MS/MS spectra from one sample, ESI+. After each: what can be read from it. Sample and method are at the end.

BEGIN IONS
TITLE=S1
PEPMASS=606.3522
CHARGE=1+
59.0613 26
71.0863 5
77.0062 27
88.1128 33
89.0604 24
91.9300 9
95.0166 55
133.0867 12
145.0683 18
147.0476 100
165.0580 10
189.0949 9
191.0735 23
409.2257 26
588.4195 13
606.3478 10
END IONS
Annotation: Low-mass fragments fit 89.0604 C4H9O2+, 88.1128 C5H14N+, 59.0613 C2H7N2+. Eluted at 3.6 min.

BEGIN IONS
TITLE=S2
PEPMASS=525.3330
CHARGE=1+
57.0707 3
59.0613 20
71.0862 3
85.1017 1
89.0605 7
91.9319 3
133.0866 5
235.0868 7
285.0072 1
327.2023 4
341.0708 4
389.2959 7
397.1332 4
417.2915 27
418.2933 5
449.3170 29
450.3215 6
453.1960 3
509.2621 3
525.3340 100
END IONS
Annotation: Low-mass fragments fit 89.0605 C4H9O2+, 71.0862 C5H11+, 59.0613 C2H7N2+, 57.0707 C4H9+. Eluted at 3.6 min.

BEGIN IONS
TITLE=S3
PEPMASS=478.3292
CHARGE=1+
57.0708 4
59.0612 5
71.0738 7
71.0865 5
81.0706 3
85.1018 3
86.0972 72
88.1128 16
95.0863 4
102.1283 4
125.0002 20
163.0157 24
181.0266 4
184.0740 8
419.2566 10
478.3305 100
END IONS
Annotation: Likely the lipid LPC 16:0 (C24H50NO7P, [M+H-H2O]+). Eluted at 3.6 min.
Peak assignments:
- 57.0708 C4H9+
- 71.0865 C5H11+
- 81.0706 C6H9+
- 85.1018 C6H13+
- 86.0972 C5H12N+
- 88.1128 C5H14N+
- 95.0863 C7H11+
- 102.1283 C6H16N+
- 125.0002 C2H6O4P+
- 163.0157 C5H8O4P+
- 181.0266 C5H10O5P+
- 184.0740 C5H15NO4P+
- 419.2566 C21H40O6P+ loss of C3H9N
- 478.3305 C24H49NO6P+ (precursor)

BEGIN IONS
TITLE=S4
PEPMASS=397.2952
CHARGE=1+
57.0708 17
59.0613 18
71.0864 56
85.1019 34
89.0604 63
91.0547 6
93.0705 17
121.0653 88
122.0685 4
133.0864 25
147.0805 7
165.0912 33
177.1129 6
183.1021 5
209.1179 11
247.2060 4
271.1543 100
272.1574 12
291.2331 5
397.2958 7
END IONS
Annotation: [M+H]+ of C23H40O5; a weak lead is nonoxynol 4, CCCCCCCCCc1ccc(OCCOCCOCCOCCO)cc1 or something close to it. Likely class: Phenol ethers. Eluted at 3.6 min.
Peak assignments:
- 57.0708 C4H9+
- 71.0864 C5H11+
- 85.1019 C6H13+
- 91.0547 C7H7+
- 93.0705 C7H9+
- 121.0653 C8H9O+
- 147.0805 C10H11O+
- 165.0912 C10H13O2+
- 183.1021 C10H15O3+
- 209.1179 C12H17O3+
- 247.2060 C17H27O+
- 271.1543 C14H23O5+
- 291.2331 C19H31O2+
- 397.2958 C23H41O5+ (precursor)
Possible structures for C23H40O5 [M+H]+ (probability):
- CCCCCCC(C)(C)c1ccc(OCCOCCOCCOCCO)cc1: 8%
- nonoxynol 4, CCCCCCCCCc1ccc(OCCOCCOCCOCCO)cc1: 7%
- not listed: 85%

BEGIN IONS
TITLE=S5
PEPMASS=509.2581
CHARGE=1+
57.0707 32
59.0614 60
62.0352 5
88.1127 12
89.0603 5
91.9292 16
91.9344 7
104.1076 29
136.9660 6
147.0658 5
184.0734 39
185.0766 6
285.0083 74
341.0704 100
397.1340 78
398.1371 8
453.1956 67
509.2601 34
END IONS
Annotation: Mass differences fit C4H8 to 453.1956. Low-mass fragments fit 104.1076 C5H14NO+, 88.1127 C5H14N+, 59.0614 C2H7N2+, 57.0707 C4H9+. Eluted at 3.6 min.

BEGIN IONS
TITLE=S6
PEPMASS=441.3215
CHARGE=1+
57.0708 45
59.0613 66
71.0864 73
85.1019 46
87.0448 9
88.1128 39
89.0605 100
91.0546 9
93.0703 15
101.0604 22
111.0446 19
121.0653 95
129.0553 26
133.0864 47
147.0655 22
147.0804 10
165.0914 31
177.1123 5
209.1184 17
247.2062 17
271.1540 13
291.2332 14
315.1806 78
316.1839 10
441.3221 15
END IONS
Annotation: [M+H]+ of C25H44O6; a weak lead is CCCCCCC(C)(C)c1ccc(OCCOCCOCCOCCOCCO)cc1 or something close to it. Likely class: Benzene and substituted derivatives. Eluted at 3.6 min.
Peak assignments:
- 57.0708 C4H9+
- 71.0864 C5H11+
- 85.1019 C6H13+
- 87.0448 C4H7O2+
- 91.0546 C7H7+
- 93.0703 C7H9+
- 101.0604 C5H9O2+
- 111.0446 C6H7O2+
- 121.0653 C8H9O+
- 129.0553 C6H9O3+
- 147.0655 C6H11O4+
- 147.0804 C10H11O+
- 165.0914 C10H13O2+
- 209.1184 C12H17O3+
- 247.2062 C17H27O+
- 271.1540 C14H23O5+
- 291.2332 C19H31O2+
- 315.1806 C16H27O6+
- 441.3221 C25H45O6+ (precursor)
Possible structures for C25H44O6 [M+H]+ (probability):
- CCCCCCC(C)(C)c1ccc(OCCOCCOCCOCCOCCO)cc1: 19%
- CCCCCCCCCc1ccc(OCCOCCOCCOCCOCCO)cc1: 13%
- not listed: 68%

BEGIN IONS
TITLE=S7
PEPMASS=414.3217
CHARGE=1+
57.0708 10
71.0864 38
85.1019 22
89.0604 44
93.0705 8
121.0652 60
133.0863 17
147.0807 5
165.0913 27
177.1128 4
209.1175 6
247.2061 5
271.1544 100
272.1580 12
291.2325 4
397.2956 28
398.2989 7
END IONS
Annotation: Ion C23H44NO5+, likely [M+NH4]+ of C23H40O5; structure open. Eluted at 3.6 min.
Peak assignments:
- 57.0708 C4H9+
- 71.0864 C5H11+
- 85.1019 C6H13+
- 93.0705 C7H9+
- 121.0652 C8H9O+
- 147.0807 C10H11O+
- 165.0913 C10H13O2+
- 209.1175 C12H17O3+
- 271.1544 C14H23O5+
- 397.2956 C23H41O5+ loss of NH3
Possible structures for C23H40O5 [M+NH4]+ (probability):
- CCCCCCC(C)(C)c1ccc(OCCOCCOCCOCCO)cc1: 30%
- not listed: 70%

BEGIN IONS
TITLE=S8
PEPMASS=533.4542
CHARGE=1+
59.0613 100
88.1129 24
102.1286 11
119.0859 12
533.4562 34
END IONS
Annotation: The ion is C32H62NaO4+. This ion alone may not settle the call. Some main peaks are unassigned, so the spectrum may be mixed. Eluted at 3.7 min.

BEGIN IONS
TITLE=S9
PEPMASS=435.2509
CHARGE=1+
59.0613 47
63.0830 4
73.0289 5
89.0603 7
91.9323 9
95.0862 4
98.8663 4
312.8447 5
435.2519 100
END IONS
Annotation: Best ion formula, uncertain: C23H40KO5+. This ion alone may not settle the call. Eluted at 3.6 min.

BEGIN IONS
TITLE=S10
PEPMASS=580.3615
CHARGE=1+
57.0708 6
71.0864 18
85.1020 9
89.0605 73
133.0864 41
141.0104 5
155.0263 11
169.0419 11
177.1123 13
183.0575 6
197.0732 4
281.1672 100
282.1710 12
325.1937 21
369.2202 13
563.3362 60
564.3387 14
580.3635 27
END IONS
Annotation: Best ion formula, uncertain: C28H55NO9P+. A better scan would help confirm this. Eluted at 3.6 min.
Peak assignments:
- 57.0708 C4H9+
- 71.0864 C5H11+
- 85.1020 C6H13+
- 89.0605 C4H9O2+
- 133.0864 C6H13O3+
- 177.1123 C8H17O4+
- 563.3362 C28H52O9P+ loss of NH3
- 580.3635 C28H55NO9P+ (precursor)

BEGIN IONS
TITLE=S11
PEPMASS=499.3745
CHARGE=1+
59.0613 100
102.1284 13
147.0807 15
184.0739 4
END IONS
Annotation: Best ion formula, uncertain: C27H51N2O6+. This ion alone may not settle the call. Eluted at 3.6 min.
Peak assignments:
- 59.0613 C2H7N2+
- 102.1284 C6H16N+
- 147.0807 C10H11O+

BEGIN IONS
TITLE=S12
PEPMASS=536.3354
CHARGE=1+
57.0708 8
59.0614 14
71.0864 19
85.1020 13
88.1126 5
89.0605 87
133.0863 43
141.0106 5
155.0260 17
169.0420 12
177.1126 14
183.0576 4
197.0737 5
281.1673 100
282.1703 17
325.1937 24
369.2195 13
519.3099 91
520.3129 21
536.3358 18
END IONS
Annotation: Formula candidates: C23H44F2N7O5+ (score 0.33, explains 100%). Mass differences fit NH3 to 519.3099. Low-mass fragments fit 89.0605 C4H9O2+, 85.1020 C6H13+, 71.0864 C5H11+, 59.0614 C2H7N2+, 57.0708 C4H9+. Eluted at 3.7 min.

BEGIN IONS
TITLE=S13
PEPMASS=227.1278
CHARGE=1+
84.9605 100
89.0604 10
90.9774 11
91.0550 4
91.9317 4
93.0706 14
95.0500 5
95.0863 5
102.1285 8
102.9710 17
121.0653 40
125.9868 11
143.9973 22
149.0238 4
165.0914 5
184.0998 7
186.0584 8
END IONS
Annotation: Best ion formula, uncertain: C12H19O4+. Some main peaks are unassigned, so the spectrum may be mixed. Eluted at 3.7 min.

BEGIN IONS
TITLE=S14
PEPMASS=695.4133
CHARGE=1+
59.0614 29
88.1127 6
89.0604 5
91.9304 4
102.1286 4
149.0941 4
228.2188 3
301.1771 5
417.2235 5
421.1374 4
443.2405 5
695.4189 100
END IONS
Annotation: Low-mass fragments fit 102.1286 C6H16N+, 89.0604 C4H9O2+, 88.1127 C5H14N+, 59.0614 C2H7N2+. Eluted at 3.7 min.

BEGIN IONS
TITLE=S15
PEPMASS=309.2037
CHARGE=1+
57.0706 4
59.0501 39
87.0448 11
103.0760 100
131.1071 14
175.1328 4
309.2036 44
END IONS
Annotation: [M+Na]+ of C16H30O4; best candidate, uncertain: 2,2,4-Trimethyl-1,3-pentadienol diisobutyrate, CC(C)C(=O)OCC(C)(C)C(OC(=O)C(C)C)C(C)C. This ion alone may not settle the call. Eluted at 3.6 min.
Peak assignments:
- 57.0706 C4H9+
- 59.0501 C3H7O+
- 87.0448 C4H7O2+
- 103.0760 C5H11O2+
- 131.1071 C7H15O2+
- 175.1328 C9H19O3+
- 309.2036 C16H30NaO4+ (precursor)

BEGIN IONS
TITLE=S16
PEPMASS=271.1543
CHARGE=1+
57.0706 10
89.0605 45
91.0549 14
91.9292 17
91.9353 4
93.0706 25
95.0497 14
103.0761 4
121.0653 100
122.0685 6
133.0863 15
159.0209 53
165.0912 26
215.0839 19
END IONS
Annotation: [M+H]+ of C14H22O5; best candidate, uncertain: 2-[2-[2-(2-phenoxyethoxy)ethoxy]ethoxy]ethanol, OCCOCCOCCOCCOc1ccccc1. Likely class: Phenol ethers. Eluted at 3.5 min.
Peak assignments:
- 57.0706 C4H9+
- 89.0605 C4H9O2+
- 91.0549 C7H7+
- 93.0706 C7H9+
- 95.0497 C6H7O+
- 103.0761 C5H11O2+
- 121.0653 C8H9O+
- 133.0863 C6H13O3+
- 165.0912 C10H13O2+
Possible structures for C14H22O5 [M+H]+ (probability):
- 2-[2-[2-(2-phenoxyethoxy)ethoxy]ethoxy]ethanol, OCCOCCOCCOCCOc1ccccc1: 70%
- not listed: 30%

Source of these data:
Sample origin: Homo sapiens
MS platform: Q-Exactive
Preparation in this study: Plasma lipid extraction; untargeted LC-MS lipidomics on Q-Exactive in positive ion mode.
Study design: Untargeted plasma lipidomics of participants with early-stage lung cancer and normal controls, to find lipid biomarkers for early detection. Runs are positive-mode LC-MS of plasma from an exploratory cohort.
Material: plasma
Clinical group: early-stage lung cancer
Method: positive mode LC-MS, Q-Exactive
Study: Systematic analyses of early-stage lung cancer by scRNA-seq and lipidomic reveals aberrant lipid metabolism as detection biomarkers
